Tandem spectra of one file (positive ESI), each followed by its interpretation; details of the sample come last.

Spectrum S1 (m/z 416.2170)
> 116.0715   34
> 126.0914   81 (C7H12NO+)
> 126.1290   14
> 132.0999   7
> 154.0865   100 (C8H12NO2+)
> 157.1034   8
> 182.1214   8
> 193.0941   7
> 213.1240   7 (C10H17N2O3+)
> 263.0988   7
> 273.1585   10 (C16H21N2O2+)
> 300.1714   8
> 301.1506   64
> 302.1601   15 (C17H22N2O3+•)
> 401.2242   6
> 414.2324   7
> 414.2593   7
> 416.2170   33 (C22H30N3O5+ (precursor))
-> Ion C22H30N3O5+, likely [M+H]+ of C22H29N3O5; structure open. A better scan would help confirm this. Estimated probability 0.92. Eluted at 3.6 min.

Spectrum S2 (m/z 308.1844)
> 160.0808   12
> 161.0881   11
> 168.1340   19
> 173.1183   11
> 174.0902   13 (C11H12NO+)
> 175.0971   12 (C8H15O4+)
> 176.1064   21 (C11H14NO+)
> 177.0932   9
> 192.0985   11
> 196.1333   100 (C11H18NO2+)
> 216.1381   17 (C14H18NO+)
> 221.1369   26
> 262.1416   12 (C15H20NO3+)
> 263.2121   9
> 291.1953   22
> 293.2084   13
> 298.1056   11
> 306.2088   14
-> Ion C17H26NO4+, likely [M+H]+ of C17H25NO4; structure open. Estimated probability 0.75. Eluted at 3.6 min.

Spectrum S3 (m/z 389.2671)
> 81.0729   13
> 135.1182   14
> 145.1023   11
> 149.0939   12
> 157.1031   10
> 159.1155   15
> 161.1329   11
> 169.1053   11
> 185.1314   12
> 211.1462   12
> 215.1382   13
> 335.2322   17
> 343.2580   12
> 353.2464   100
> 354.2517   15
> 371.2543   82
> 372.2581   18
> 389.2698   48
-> Ion formula C24H37O4+; adduct and structure open. A better scan would help confirm this. Eluted at 3.6 min.

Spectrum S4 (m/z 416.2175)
> 116.0710   9 (C5H10NO2+)
> 126.0936   59
> 126.1264   7
> 127.0928   7
> 144.0838   8
> 154.0856   100 (C8H12NO2+)
> 155.0963   8
> 173.0915   5 (C7H13N2O3+)
> 227.1420   5 (C16H19O+)
> 229.1553   5 (C11H21N2O3+)
> 271.2138   4
> 273.1553   19
> 301.1542   60 (C17H21N2O3+)
> 301.2154   6 (C20H29O2+)
> 302.1520   10 (C21H20NO+)
> 303.1657   9
> 398.2344   6
> 416.2204   27 (C22H30N3O5+ (precursor))
-> Tentative composition C22H30N3O5+. Estimated probability 0.57. Eluted at 3.6 min.

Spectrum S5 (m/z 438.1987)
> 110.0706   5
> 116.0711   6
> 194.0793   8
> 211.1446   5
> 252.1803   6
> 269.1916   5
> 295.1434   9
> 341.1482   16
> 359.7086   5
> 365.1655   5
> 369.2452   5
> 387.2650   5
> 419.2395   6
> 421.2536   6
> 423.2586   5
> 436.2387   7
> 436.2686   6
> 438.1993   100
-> Tentative composition C22H29N3NaO5+. This ion alone may not settle the call. Eluted at 3.6 min.

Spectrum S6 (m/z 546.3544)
> 110.0714   7 (C5H8N3+)
> 116.0704   5 (C5H10NO2+)
> 120.0797   7 (C8H10N+)
> 156.0766   21 (C6H10N3O2+)
> 263.1356   4
> 333.1831   3
> 371.2514   5 (C19H35N2O5+)
> 383.1569   4
> 499.2695   3
> 510.3220   4
> 527.2652   5
> 528.3389   5 (C30H46N3O5+)
> 543.2554   4
> 543.3165   4
> 543.3665   4
> 544.2581   6
> 544.3094   5
> 546.3547   100 (C30H48N3O6+ (precursor))
-> Ion formula C30H48N3O6+; adduct and structure open. A better scan would help confirm this. Estimated probability 0.96. Eluted at 3.6 min.

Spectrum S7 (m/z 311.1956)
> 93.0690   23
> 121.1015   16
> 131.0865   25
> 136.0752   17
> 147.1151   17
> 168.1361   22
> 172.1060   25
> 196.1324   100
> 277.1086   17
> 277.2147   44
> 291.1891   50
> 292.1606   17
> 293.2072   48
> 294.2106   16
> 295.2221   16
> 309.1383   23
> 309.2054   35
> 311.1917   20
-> Tentative composition C16H27N2O4+. A better scan would help confirm this. Much of the strong signal is not assigned to this ion. Eluted at 3.6 min.

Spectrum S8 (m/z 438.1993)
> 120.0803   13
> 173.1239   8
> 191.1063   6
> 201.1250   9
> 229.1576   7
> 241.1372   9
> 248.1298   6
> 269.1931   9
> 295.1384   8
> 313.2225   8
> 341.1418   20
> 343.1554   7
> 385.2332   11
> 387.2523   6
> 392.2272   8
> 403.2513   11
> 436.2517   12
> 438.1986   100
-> Ion formula C22H29N3NaO5+; adduct and structure open. This ion alone may not settle the call. Eluted at 3.6 min.

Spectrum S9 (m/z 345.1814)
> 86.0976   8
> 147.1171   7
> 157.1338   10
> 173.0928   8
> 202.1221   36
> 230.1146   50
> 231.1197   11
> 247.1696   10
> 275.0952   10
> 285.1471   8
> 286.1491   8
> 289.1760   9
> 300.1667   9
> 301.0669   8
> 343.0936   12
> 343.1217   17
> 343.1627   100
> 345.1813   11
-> Tentative composition C19H25N2O4+. A better scan would help confirm this. Eluted at 3.7 min.

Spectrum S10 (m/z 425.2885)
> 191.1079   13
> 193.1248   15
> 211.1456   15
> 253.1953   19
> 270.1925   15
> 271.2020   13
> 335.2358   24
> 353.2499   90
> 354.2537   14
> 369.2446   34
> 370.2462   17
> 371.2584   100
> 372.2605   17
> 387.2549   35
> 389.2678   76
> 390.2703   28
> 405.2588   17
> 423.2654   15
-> Ion formula C24H41O6+; adduct and structure open. A better scan would help confirm this. Eluted at 3.7 min.

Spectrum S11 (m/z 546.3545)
> 110.0717   7 (C5H8N3+)
> 111.0785   1
> 156.0767   25 (C6H10N3O2+)
> 157.0786   1
> 158.0829   1
> 159.0949   1
> 167.0796   1
> 213.1287   1
> 229.1455   2
> 481.2491   1
> 499.2529   2
> 500.3603   1
> 510.3301   4 (C30H44N3O4+)
> 527.2468   3
> 528.3441   7 (C30H46N3O5+)
> 529.3528   3 (C30H47N3O5+•)
> 544.3367   5
> 546.3539   100 (C30H48N3O6+ (precursor))
-> Ion C30H48N3O6+, likely [M+H]+ of C30H47N3O6; structure open. Class: Steroids and steroid derivatives. Estimated probability 0.72. Eluted at 3.7 min.

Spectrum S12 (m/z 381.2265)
> 145.1028   9
> 147.1162   33 (C11H15+)
> 149.1317   10 (C11H17+)
> 175.1124   35 (C12H15O+)
> 176.1116   9
> 180.1019   15
> 193.1221   48 (C12H17O2+)
> 194.1283   13
> 201.1277   8 (C14H17O+)
> 265.2055   9
> 311.1996   9
> 344.1794   7
> 345.2080   36
> 363.2146   100 (C21H31O5+)
> 364.2214   19 (C21H32O5+•)
> 365.2153   10
> 379.1742   19
> 381.2224   26 (C21H33O6+ (precursor))
-> Tentative composition C21H33O6+. A better scan would help confirm this. Estimated probability 0.80. Eluted at 3.7 min.

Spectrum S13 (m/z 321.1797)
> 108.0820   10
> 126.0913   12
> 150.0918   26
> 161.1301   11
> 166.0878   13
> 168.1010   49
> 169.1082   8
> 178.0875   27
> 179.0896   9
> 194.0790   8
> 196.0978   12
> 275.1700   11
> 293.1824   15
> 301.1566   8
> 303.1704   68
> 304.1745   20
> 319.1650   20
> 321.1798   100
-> Tentative composition C17H25N2O4+. A better scan would help confirm this. Eluted at 3.7 min.

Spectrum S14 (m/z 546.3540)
> 110.0731   7
> 129.1033   2
> 145.1006   2 (C11H13+)
> 156.0764   23 (C6H10N3O2+)
> 213.1250   2
> 445.2353   2 (C24H33N2O6+)
> 499.2634   3
> 500.3536   2
> 510.3379   3
> 525.2274   2
> 527.2501   2
> 528.3460   5
> 529.3470   2
> 543.2713   2
> 543.3518   2
> 544.2566   2
> 544.3325   5
> 546.3550   100 (C30H48N3O6+ (precursor))
-> Ion C30H48N3O6+, likely [M+H]+ of C30H47N3O6; structure open. Class: Steroids and steroid derivatives. Estimated probability 0.71. Eluted at 3.7 min.

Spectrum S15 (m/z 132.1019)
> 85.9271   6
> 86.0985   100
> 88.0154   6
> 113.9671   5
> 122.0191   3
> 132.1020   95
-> Ion formula C6H14NO2+; adduct and structure open. A better scan would help confirm this. Eluted at 3.7 min.

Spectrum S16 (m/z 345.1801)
> 86.0974   6
> 91.0549   6 (C7H7+)
> 99.0818   6
> 131.0494   6 (C9H7O+)
> 161.0928   4 (C6H13N2O3+)
> 175.1136   5
> 185.0859   5
> 202.1221   57 (C13H16NO+)
> 203.1245   15
> 227.0986   4
> 228.0968   7
> 230.1172   100 (C14H16NO2+)
> 231.1157   16 (C18H15+)
> 261.1876   6
> 291.1890   4
> 343.1600   27
> 343.2012   6
> 345.1779   17 (C19H25N2O4+ (precursor))
-> Ion C19H25N2O4+, likely [M+H]+ of C19H24N2O4; structure open. A better scan would help confirm this. Estimated probability 0.86. Eluted at 3.7 min.

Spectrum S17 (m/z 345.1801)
> 86.0985   5
> 116.0743   4
> 133.0669   2
> 147.1165   2
> 185.1302   2
> 200.1084   3
> 202.1222   64 (C13H16NO+)
> 203.1241   14
> 213.1278   3
> 228.0977   3
> 230.0714   2
> 230.1160   100 (C14H16NO2+)
> 231.1203   16
> 307.1835   3
> 329.2254   3
> 343.1637   19
> 343.2420   3
> 345.1844   14
-> Ion C19H25N2O4+, likely [M+H]+ of C19H24N2O4; structure open. A better scan would help confirm this. Estimated probability 0.85. Eluted at 3.7 min.

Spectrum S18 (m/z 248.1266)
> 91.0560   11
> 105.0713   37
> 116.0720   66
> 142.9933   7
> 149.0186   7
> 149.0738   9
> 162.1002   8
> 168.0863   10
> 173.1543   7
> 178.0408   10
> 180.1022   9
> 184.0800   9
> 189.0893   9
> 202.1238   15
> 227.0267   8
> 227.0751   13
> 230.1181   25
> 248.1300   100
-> Formula: undetermined. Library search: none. Eluted at 3.7 min.

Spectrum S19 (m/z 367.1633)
> 120.0859   4
> 147.1175   4 (C11H15+)
> 149.1344   3
> 173.0584   3 (C11H9O2+)
> 180.0993   3 (C8H15NNaO2+)
> 187.1057   3 (C6H16N2NaO3+)
> 218.0644   3
> 246.1427   3
> 248.1299   3
> 249.1084   3 (C12H18NaO4+)
> 270.1079   39 (C14H17NNaO3+)
> 272.1171   3
> 303.1261   3
> 325.1508   3 (C17H22N2NaO3+)
> 365.0975   3
> 365.1952   8
> 365.2617   3
> 367.1619   100 (C19H24N2NaO4+ (precursor))
-> Tentative composition C19H24N2NaO4+. A better scan would help confirm this. Estimated probability 0.72. Eluted at 3.7 min.

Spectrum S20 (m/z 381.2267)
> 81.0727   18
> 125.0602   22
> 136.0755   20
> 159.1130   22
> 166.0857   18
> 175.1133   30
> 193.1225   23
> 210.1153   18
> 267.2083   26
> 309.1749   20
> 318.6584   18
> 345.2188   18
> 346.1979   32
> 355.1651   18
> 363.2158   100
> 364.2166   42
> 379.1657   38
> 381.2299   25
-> Losses from the precursor: H2O to 363.2158. Fragments with one fitting formula: 125.0602 C7H9O2+. Formula: undetermined. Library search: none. Eluted at 3.8 min.

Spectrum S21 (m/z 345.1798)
> 131.0515   1
> 200.1046   1
> 202.1214   58 (C13H16NO+)
> 203.1269   9
> 228.0982   4
> 230.0020   1
> 230.0521   2
> 230.1160   100 (C14H16NO2+)
> 231.1189   17
> 271.1562   1
> 281.0545   1
> 291.1984   2
> 298.1628   1
> 325.1981   1
> 327.1771   2
> 329.1773   1
> 343.1227   2
> 343.1565   3
-> Ion C19H25N2O4+, likely [M+H]+ of C19H24N2O4; structure open. Estimated probability 0.74. Eluted at 3.8 min.
Possible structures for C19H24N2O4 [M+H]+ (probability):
  CC(C)C(NC(=O)C=Cc1ccccc1)C(=O)N1CCCC1C(=O)O: 16%
  O=C(O)C1CCCN1C(=O)C1CCCN1C(=O)CCc1ccccc1 (in silico): 7%
  none of these: 77%

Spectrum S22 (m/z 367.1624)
> 133.0993   2
> 140.1043   2
> 154.0824   2
> 165.0726   3
> 173.0589   2 (C11H9O2+)
> 180.1027   2 (C10H14NO2+)
> 252.1015   4 (C16H14NO2+)
> 268.0879   2
> 270.1080   40 (C14H17NNaO3+)
> 271.1129   4
> 301.1389   2 (C16H22NaO4+)
> 306.1531   2
> 322.1409   2 (C18H21NNaO3+)
> 331.1781   2
> 350.1947   2
> 365.1462   3
> 365.1981   5
> 367.1615   100 (C19H24N2NaO4+ (precursor))
-> Tentative composition C19H24N2NaO4+. Estimated probability 0.59. Eluted at 3.8 min.

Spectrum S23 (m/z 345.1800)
> 131.0493   4 (C9H7O+)
> 202.1218   55 (C13H16NO+)
> 203.1256   4
> 213.1214   2
> 228.1008   3
> 230.1165   100 (C14H16NO2+)
> 231.1193   18
> 232.1291   1
> 301.1205   1
> 343.1621   2
> 345.1766   5 (C19H25N2O4+ (precursor))
-> Ion C19H25N2O4+, likely [M+H]+ of C19H24N2O4; structure open. Estimated probability 0.74. Eluted at 3.8 min.
Possible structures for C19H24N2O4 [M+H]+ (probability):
  CC(C)C(NC(=O)C=Cc1ccccc1)C(=O)N1CCCC1C(=O)O: 16%
  O=C(O)C1CCCN1C(=O)C1CCCN1C(=O)CCc1ccccc1 (in silico): 7%
  none of these: 77%

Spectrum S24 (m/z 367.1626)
> 120.0839   2
> 133.1012   3 (C10H13+)
> 138.0517   2 (C5H9NNaO2+)
> 173.0552   2 (C6H9N2O4+)
> 189.0942   2
> 195.1021   2 (C11H15O3+)
> 207.1100   2 (C9H16N2NaO2+)
> 241.1269   2
> 252.1046   2
> 268.1003   2
> 270.1089   40 (C14H17NNaO3+)
> 271.1120   7
> 283.0784   2
> 303.1868   2
> 348.1834   2
> 365.1447   5
> 365.1881   4
> 367.1627   100 (C19H24N2NaO4+ (precursor))
-> Ion C19H24N2NaO4+, likely [M+Na]+ of C19H24N2O4; structure open. A better scan would help confirm this. Estimated probability 0.74. Eluted at 3.8 min.

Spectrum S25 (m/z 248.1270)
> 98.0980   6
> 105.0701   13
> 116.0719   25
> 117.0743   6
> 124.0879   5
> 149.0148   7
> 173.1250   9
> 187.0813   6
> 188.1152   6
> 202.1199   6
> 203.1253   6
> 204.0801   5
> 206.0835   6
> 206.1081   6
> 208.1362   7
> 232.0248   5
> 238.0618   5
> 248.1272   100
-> Tentative composition C14H18NO3+. Eluted at 3.8 min.

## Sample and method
Organism or sample type: Mus musculus
Instrument: maXis
Study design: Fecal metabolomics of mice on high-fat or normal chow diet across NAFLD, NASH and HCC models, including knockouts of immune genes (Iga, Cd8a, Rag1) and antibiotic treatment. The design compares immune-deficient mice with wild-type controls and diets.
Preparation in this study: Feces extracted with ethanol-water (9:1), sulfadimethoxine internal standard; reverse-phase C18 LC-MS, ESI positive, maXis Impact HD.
Run details: material: feces; strain: FVB; health: NASH driven HCC, TGFbrko; method: reverse phase C18, ESI positive, maXis Impact HD; treatment: high-fat diet; extract: ethanol-water (9:1); time: 5 months; antibiotics: none
Dataset: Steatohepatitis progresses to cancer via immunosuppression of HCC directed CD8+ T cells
